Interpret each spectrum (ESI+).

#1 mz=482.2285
Vs (>50%): 359.1594 [C19H23N2O5+]. S (15-50%): 299.1374	331.1654 [C18H23N2O4+]	358.1516 [C19H22N2O5+•]. M (4-15%): 152.0710 [C8H10NO2+]	166.0854 [C9H12NO2+]	180.1014 [C10H14NO2+]	271.1443 [C16H19N2O2+]	285.1240 [C16H17N2O3+]	300.1373 [C21H18NO+]	330.1583 [C18H22N2O4+•]	332.1703	333.2181	351.2361	357.1436 [C19H21N2O5+]	360.1631	369.2427	480.3683.
ID: Likely formula C26H31N3O6 ([M+H]+, ion C26H32N3O6+). Retention 4.8 min.

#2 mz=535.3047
Vs (>50%): 410.2899 [C23H40NO5+]	535.3041 [precursor]. S (15-50%): 121.1006 [C9H13+]	126.0215 [C2H8NO3S+]	213.1621	249.1860	411.2930. M (4-15%): 85.0288 [C4H5O2+]	107.0845 [C8H11+]	133.1019 [C10H13+]	135.1158 [C10H15+]	137.0965 [C9H13O+]	144.1009 [C7H14NO2+]	147.1164 [C11H15+]	221.1905 [C15H25O+]	231.1748 [C16H23O+]	374.1958	409.3065 [C23H41N2O4+].
ID: Likely formula C25H46N2O8S ([M+H]+, ion C25H47N2O8S+). Retention 4.8 min.
Possible structures for C25H46N2O8S [M+H]+ (probability): C[N+](C)(C)CC(CC(=O)[O-])OC(=O)CCCCCCCC=CCCCCCC(=O)NCCS(=O)(=O)O (in silico): 0.18; none of these: 0.82

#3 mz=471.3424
Vs (>50%): 471.3419 [precursor]. S (15-50%): 85.0290 [C4H5O2+]	249.1836	292.2263 [C18H30NO2+]	310.2369 [C18H32NO3+]. M (4-15%): 119.0835	121.1018 [C9H13+]	133.1014 [C10H13+]	144.1012 [C7H14NO2+]	147.1164 [C11H15+]	203.1765	213.1655	231.1735 [C16H23O+]	293.2289	311.2407	394.2598 [C22H36NO5+ (C3H11NO lost)]	395.2597	412.2683 [C22H38NO6+ (C3H9N lost)].
ID: Ion formula probably C25H47N2O6+. Retention 4.8 min.

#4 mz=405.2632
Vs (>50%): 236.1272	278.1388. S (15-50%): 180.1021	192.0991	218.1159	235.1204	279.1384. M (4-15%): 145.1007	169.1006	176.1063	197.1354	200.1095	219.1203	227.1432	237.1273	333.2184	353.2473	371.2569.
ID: The ion is C24H37O5+. This scan alone may not settle the call. Some main peaks are unassigned, so the spectrum may be mixed. Retention 4.7 min.

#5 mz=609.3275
Vs (>50%): 180.1015 [C10H14NO2+]. S (15-50%): 303.1697 [C17H23N2O3+]. M (4-15%): 124.0757 [C7H10NO+]	181.1054	304.1734	484.2438 [C26H34N3O6+]. W (<4%): 164.0708	182.0805	287.1389	317.1506	347.1609	485.2466.
ID: Likely formula C33H44N4O7 ([M+H]+, ion C33H45N4O7+). Likely class: Tetrapyrroles and derivatives. Retention 4.8 min.
Possible structures for C33H44N4O7 [M+H]+ (probability): CCC1=C(C)C(Cc2[nH]c(Cc3[nH]c(CC4NC(=O)C(C)=C4CCO)c(C)c3CCC(=O)O)c(CCC(=O)O)c2C)NC1=O: 0.30; CC=C1C(=O)NC(Cc2[nH]c(Cc3[nH]c(=CC4NC(=O)C(C)C4CC)c(=CO)c3CCC(=O)O)c(CCC(=O)O)c2C)C1C: 0.04; CCC1C(=O)NC(Cc2[nH]c(Cc3[nH]c(C=C4NC(=O)C(C)C4CC)c(C)c3CCC(=O)O)c(CCC(=O)O)c2C)C1=CO: 0.04; none of these: 0.62

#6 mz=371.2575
Vs (>50%): 159.1159 [C12H15+]	335.2376 [C24H31O+ (2 H2O lost)]	353.2450. S (15-50%): 107.0853 [C8H11+]	121.1016 [C9H13+]	131.0860 [C10H11+]	133.1007 [C10H13+]	145.1015 [C11H13+]	157.1007 [C12H13+]	173.1321 [C13H17+]	199.1476 [C15H19+]	211.1476 [C16H19+]	227.1415	235.1479	243.1740 [C17H23O+]	259.1699 [C17H23O2+]	317.2298	336.2408.
ID: Likely formula C24H38O5 ([M+H-2H2O]+, ion C24H35O3+). Likely class: Steroids and steroid derivatives. Retention 4.8 min.
Possible structures for C24H38O5 [M+H-2H2O]+ (probability): CC(CCC(=O)O)C1CCC2C3C(=CC(O)C12C)C1(C)CCC(O)CC1CC3O: 0.12; none of these: 0.88

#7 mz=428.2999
Vs (>50%): 121.1008 [C9H13+]	135.1166 [C10H15+]	191.1788 [C14H23+]	253.1945	255.2121	353.2450	428.2991 [precursor]. S (15-50%): 95.0859 [C7H11+]	107.0857 [C8H11+]	109.1015 [C8H13+]	144.1004	147.1167 [C11H15+]	149.1315 [C11H17+]	161.1330 [C12H17+]	209.1895 [C14H25O+]	254.1993	256.2134	354.2495.
ID: A weak lead: CAR 16:2;O2, C23H41NO6, [M+H]+. This scan alone may not settle the call. Retention 4.9 min.

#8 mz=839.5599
Vs (>50%): 399.2585 [C18H39O9+]	512.3429	625.4277 [C33H62NaO9+]. S (15-50%): 215.1378	286.1759	328.2231	381.2486 [C18H37O8+]	441.3074	494.3358 [C30H47NaO4+•]	513.3468	607.4163 [C33H60NaO8+]	626.4273. M (4-15%): 227.1763	298.2121	310.2132 [C18H30O4+•]	400.2610	423.2980	484.3458.
ID: Ion formula probably C48H80NaO10+. This scan alone may not settle the call. Retention 4.6 min.
Possible structures for C24H40O5 [2M+Na]+ (probability): cholic acid, CC(CCC(=O)O)C1CCC2C3C(O)CC4CC(O)CCC4(C)C3CC(O)C12C: 0.13; 3a,4b,12a-Trihydroxy-5b-cholanoic acid, CC(CCC(=O)O)C1CCC2C3CCC4C(O)C(O)CCC4(C)C3CC(O)C12C: 0.03; none of these: 0.84

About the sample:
Organism or sample type: Acinonyx jubatus
Mass spectrometer: maXis
Study design: Fecal metabolomics of captive cheetahs during a diet change between meat diets, studied in relation to liver disease (necrosis). Feed, water and blank samples are included as controls. Samples were collected before, during and after the diet transition.
Preparation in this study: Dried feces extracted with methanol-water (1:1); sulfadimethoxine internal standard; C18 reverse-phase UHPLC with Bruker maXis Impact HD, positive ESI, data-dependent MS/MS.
Sample: health: healthy; treatment: original diet (Special Beef); material: feces; method: C18 positive ESI maXis
Title: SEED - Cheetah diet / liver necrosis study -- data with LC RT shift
